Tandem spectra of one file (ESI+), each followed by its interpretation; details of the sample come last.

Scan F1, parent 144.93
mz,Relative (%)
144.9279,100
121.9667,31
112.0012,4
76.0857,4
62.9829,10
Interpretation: Likely inorganic or metal-containing ion. (p = 0.65). Retention 1037 s.

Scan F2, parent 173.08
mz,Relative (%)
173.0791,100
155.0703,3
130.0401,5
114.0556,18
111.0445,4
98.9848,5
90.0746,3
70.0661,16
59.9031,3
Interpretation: Low-mass fragments fit 114.0556 C5H8NO2+, 70.0661 C4H8N+. Possible markers: 70.0661 (proline immonium). No confident formula. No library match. Retention 1034 s.

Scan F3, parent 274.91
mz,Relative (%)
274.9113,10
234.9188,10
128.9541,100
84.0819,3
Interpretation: Likely inorganic or metal-containing ion. (p = 0.65). Retention 1031 s.

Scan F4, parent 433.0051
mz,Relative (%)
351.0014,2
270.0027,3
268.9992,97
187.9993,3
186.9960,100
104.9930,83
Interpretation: Likely salt cluster ion: C10H15O10Na6+. (p = 0.83). Retention 1018 s.

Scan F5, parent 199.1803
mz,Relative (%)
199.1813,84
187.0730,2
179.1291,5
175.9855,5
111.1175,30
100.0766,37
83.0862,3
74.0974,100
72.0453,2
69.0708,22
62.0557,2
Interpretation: Low-mass fragments fit 111.1175 C8H15+, 100.0766 C5H10NO+, 74.0974 C4H12N+, 69.0708 C5H9+. No confident formula. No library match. Retention 1026 s.

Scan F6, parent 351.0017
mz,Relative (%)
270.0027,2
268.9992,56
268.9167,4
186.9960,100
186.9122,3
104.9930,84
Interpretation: Likely salt cluster ion: C8H12O8Na5+. (p = 0.88). Retention 1017 s.

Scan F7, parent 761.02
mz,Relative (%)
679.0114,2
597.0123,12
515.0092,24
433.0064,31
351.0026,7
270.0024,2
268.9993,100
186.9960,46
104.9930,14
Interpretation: Likely salt cluster ion: C18H27O18Na10+. (p = 0.63). Retention 1012 s.

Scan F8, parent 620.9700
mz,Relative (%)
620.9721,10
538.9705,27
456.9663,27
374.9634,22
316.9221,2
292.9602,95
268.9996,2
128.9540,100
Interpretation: Likely inorganic or metal-containing ion. (p = 0.80). Retention 1021 s.

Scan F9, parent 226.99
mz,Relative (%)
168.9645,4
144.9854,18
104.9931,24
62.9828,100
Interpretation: Likely inorganic or metal-containing ion. (p = 0.80). Retention 1017 s.

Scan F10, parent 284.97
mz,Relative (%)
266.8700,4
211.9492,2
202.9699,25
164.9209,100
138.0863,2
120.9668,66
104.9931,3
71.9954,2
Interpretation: Likely inorganic or metal-containing ion. (p = 0.80). Retention 1025 s.

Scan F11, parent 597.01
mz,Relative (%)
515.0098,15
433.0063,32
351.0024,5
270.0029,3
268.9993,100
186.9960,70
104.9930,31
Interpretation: Likely salt cluster ion: C14H21O14Na8+. (p = 0.87). Retention 1010 s.

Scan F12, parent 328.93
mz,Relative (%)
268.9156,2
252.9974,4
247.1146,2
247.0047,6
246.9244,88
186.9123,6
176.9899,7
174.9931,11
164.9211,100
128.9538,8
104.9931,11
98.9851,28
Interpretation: Likely inorganic or metal-containing ion. (p = 0.80). Retention 1023 s.

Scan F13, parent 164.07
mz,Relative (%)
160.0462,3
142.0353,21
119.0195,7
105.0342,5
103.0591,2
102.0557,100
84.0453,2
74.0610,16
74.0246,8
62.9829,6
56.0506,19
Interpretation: Low-mass fragments fit 102.0557 C4H8NO2+, 74.0610 C3H8NO+, 74.0246 C2H4NO2+, 56.0506 C3H6N+. No confident formula. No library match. Retention 1032 s.

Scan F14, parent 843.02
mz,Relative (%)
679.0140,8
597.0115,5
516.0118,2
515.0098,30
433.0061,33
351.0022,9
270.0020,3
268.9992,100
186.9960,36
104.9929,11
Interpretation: Likely salt cluster ion: C20H30O20Na11+. (p = 0.83). Retention 1013 s.

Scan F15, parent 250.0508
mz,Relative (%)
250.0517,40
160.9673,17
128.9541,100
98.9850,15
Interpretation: Likely inorganic or metal-containing ion. A better scan would help confirm this. (p = 0.78). Retention 1015 s.

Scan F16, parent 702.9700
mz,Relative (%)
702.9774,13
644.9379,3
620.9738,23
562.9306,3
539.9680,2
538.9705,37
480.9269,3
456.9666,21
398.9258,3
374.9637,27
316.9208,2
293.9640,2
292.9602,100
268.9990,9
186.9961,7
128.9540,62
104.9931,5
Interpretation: Likely salt cluster ion: C12H20N2O19Na9+. (p = 0.76). Retention 1011 s.

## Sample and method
Species: Flavobacterium_sp
Acquired on: Q Exactive
Preparation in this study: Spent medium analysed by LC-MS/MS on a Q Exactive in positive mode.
Material: spent medium
Method: Q Exactive, positive mode, LC-MS/MS
Treatment: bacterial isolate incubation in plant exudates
Strain: URHB0058
Dataset: Avena isolates exudates uptake
